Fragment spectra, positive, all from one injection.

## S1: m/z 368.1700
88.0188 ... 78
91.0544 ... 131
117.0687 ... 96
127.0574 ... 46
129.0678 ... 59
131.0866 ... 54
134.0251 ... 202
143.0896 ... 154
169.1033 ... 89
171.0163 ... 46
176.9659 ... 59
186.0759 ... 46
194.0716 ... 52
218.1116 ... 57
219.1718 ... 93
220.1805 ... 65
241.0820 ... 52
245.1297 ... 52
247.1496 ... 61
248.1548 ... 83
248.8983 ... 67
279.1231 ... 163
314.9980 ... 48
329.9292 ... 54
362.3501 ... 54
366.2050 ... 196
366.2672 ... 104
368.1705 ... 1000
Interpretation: Low-mass fragments fit 131.0866 C10H11+, 91.0544 C7H7+. Commonly read as 91.0544 (benzyl or tropylium), though other structures fit. RT 3.0 min.

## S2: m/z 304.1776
88.0749 ... 66
113.0230 ... 75 C5H5O3+ (C9H21NO3 lost)
113.0608 ... 1000 C6H9O2+ (C8H17NO4 lost)
121.1014 ... 69 C9H13+ (C5H13NO6 lost)
122.0790 ... 444
182.8521 ... 138
184.1934 ... 72
189.0649 ... 81
189.1576 ... 69
200.1407 ... 84
201.1331 ... 94
208.8187 ... 75
225.0531 ... 78
237.9239 ... 141
243.9633 ... 81
245.1230 ... 69
247.0658 ... 75
247.0944 ... 72
262.1177 ... 91
267.0674 ... 81
269.2000 ... 69
285.1940 ... 119
285.9974 ... 81
286.1350 ... 69
286.2772 ... 119
287.1482 ... 88
290.0405 ... 84
297.9204 ... 75
Interpretation: Likely formula C14H22O6 ([M+NH4]+, ion C14H26NO6+). This scan alone may not settle the call. Estimated probability 0.86. RT 3.0 min.
Ranked candidates for C14H22O6 [M+NH4]+: C=C(C)C(=O)OCCOCCOCCOC(=O)C(=C)C 0.40; CC=CC(=O)OCCOCCOCCOC(=O)C=CC 0.03; not listed 0.57

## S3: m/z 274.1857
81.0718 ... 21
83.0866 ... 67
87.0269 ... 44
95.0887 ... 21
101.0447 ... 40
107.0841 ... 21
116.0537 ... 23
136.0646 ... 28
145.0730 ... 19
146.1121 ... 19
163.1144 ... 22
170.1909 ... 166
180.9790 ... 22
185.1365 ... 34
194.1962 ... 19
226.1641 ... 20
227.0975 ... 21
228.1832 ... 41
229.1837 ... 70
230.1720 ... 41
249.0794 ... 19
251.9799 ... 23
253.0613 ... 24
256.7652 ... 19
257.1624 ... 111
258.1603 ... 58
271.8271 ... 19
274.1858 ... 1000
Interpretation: Low-mass fragments fit 170.1909 C11H24N+, 83.0866 C6H11+. RT 3.1 min.

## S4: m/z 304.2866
75.0640 ... 7
85.0985 ... 7
95.0490 ... 8 C6H7O+
118.0924 ... 21
122.0819 ... 103 C4H12NO3+ (C13H26 lost)
123.0834 ... 12
128.9916 ... 10
145.1116 ... 6
149.0954 ... 6
150.1007 ... 9
158.0429 ... 10
158.0894 ... 9
164.9813 ... 10
178.0751 ... 11
187.1059 ... 7
207.1731 ... 8
215.1290 ... 7
224.9653 ... 8
225.0345 ... 11
225.1758 ... 6
246.8883 ... 10
256.2608 ... 16
257.2731 ... 10
258.1758 ... 12
269.1755 ... 6
291.0648 ... 10
302.2709 ... 9
304.2857 ... 1000 C17H38NO3+ (precursor)
Interpretation: Tentative composition C17H38NO3+. This scan alone may not settle the call. Estimated probability 0.88. RT 3.1 min.

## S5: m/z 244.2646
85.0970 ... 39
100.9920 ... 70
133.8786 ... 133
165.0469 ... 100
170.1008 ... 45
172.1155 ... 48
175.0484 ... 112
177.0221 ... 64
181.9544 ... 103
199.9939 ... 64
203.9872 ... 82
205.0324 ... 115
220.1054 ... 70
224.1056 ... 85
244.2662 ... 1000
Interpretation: Tentative composition C15H34NO+. This scan alone may not settle the call. RT 3.1 min.

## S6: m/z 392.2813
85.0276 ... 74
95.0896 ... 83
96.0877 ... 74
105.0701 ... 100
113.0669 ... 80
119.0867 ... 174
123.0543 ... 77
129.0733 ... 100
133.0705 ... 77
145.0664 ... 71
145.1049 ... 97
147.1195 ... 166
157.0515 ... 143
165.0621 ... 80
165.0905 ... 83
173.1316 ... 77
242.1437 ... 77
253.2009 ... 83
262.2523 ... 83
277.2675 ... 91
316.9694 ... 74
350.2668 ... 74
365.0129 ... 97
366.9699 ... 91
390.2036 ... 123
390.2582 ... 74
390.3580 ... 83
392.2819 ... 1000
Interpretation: Tentative composition C23H38NO4+. RT 3.1 min.

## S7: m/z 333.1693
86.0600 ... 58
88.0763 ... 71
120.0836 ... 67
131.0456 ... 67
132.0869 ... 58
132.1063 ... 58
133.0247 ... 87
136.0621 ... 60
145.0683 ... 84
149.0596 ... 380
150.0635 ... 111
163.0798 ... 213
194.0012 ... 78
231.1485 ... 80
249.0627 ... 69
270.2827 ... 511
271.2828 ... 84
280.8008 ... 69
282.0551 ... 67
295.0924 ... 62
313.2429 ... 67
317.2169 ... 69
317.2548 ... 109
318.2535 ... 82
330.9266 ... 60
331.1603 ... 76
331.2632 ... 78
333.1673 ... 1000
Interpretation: Low-mass fragments fit 88.0763 C4H10NO+, 86.0600 C4H8NO+. RT 3.1 min.

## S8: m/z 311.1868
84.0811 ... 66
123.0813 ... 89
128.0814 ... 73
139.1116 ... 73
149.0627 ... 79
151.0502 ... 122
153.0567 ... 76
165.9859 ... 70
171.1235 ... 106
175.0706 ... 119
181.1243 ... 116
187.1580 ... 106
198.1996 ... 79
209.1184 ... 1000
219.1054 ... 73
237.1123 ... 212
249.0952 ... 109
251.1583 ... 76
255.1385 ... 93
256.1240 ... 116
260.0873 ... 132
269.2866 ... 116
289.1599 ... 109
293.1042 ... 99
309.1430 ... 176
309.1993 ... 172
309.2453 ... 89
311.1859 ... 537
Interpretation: Tentative formulas, best first: C17H27O5+, score 0.15. Low-mass fragments fit 84.0811 C5H10N+. RT 3.2 min.

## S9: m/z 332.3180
88.0738 ... 27
102.0917 ... 21 C5H12NO+
118.0865 ... 15 C5H12NO2+
130.0491 ... 17
137.0665 ... 17
148.1145 ... 27
149.0616 ... 69
171.0237 ... 17
172.0647 ... 18
187.1487 ... 20
211.2080 ... 16
215.1088 ... 17
219.1760 ... 20
246.0575 ... 19
252.2746 ... 17
252.9975 ... 15
259.0841 ... 17
270.2819 ... 366 C17H36NO+ (C2H6O2 lost)
271.2893 ... 57
272.2890 ... 17
281.1081 ... 15
287.1062 ... 15
300.1182 ... 21
306.1057 ... 24
307.2105 ... 17
308.8896 ... 15
314.3064 ... 24 C19H40NO2+ (H2O lost)
332.3161 ... 1000 C19H42NO3+ (precursor)
Interpretation: Tentative composition C19H42NO3+. Estimated probability 0.56. RT 3.2 min.

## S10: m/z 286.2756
104.0688 ... 24
267.1262 ... 70
268.2652 ... 1000 C17H34NO+ (H2O lost)
269.2690 ... 131
286.2759 ... 897 C17H36NO2+ (precursor)
Interpretation: Likely formula C17H35NO2 ([M+H]+, ion C17H36NO2+). This scan alone may not settle the call. Estimated probability 0.76. RT 3.2 min.

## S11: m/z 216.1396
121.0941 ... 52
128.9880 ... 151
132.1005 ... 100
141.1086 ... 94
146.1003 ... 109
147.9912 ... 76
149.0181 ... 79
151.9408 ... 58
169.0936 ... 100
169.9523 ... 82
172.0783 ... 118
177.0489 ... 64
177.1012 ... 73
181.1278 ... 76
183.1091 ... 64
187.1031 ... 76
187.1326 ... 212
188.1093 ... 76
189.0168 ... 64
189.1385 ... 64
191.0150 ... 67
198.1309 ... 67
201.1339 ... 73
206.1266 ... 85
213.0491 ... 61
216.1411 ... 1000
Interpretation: Precursor loses C2H4 to 188.1093, C2H5NO2 to 141.1086. RT 3.2 min.

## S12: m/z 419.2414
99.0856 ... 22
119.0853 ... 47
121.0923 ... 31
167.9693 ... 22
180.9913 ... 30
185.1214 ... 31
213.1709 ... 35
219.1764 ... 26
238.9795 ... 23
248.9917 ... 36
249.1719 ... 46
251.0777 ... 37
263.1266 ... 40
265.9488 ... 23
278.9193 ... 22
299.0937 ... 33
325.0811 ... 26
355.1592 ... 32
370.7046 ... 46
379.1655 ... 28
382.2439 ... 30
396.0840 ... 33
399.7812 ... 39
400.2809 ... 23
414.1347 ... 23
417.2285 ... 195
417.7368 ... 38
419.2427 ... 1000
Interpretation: Tentative composition C22H36NaO6+. RT 3.2 min.

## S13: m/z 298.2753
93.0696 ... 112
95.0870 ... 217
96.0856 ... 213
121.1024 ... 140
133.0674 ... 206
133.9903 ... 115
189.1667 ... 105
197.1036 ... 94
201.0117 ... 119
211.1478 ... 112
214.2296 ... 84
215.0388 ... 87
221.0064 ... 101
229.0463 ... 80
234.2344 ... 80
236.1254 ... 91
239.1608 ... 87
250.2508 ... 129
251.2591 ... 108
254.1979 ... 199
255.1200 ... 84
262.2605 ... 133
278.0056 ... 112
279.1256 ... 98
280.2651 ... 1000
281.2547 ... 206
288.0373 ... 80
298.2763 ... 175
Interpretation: Composition C18H36NO2+; not identified further. RT 3.2 min.

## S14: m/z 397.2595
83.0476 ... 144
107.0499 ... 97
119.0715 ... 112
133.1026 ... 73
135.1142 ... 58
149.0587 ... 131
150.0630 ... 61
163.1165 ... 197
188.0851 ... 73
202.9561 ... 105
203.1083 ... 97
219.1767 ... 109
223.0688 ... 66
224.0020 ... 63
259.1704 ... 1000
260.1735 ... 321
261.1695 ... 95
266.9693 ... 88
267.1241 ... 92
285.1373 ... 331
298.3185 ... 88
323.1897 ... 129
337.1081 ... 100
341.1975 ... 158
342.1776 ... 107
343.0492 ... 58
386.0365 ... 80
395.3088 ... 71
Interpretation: Composition C22H37O6+; not identified further. This scan alone may not settle the call. Some main peaks are unassigned, so the spectrum may be mixed. RT 3.3 min.

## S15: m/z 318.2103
83.0852 ... 58 C6H11+
95.0875 ... 103
111.1189 ... 64
114.0366 ... 107
116.0177 ... 82 C4H6NOS+
134.0682 ... 73
135.1191 ... 77
140.1374 ... 60
144.0095 ... 67
156.1734 ... 84
172.9559 ... 56
183.0214 ... 56
208.0020 ... 58
214.1612 ... 232 C15H20N+ (CH12O3S lost)
214.2020 ... 58
215.1660 ... 69
228.1809 ... 88
254.1961 ... 212 C15H28NS+ (CH2O2 + H2O lost)
256.2611 ... 131
267.1674 ... 77
270.0045 ... 81
270.1709 ... 58
300.1522 ... 81
300.2016 ... 1000 C16H30NO2S+ (H2O lost)
300.6878 ... 51
301.2039 ... 141
302.9542 ... 58
316.2807 ... 71
Interpretation: Likely formula C16H31NO3S ([M+H]+, ion C16H32NO3S+). Estimated probability 0.72. RT 3.3 min.

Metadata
Organism or sample type: Mus musculus
Mass spectrometer: Bruker impact HD (Q-TOF)
This injection: material: maternal brain; time: embryonic day 17.5
Data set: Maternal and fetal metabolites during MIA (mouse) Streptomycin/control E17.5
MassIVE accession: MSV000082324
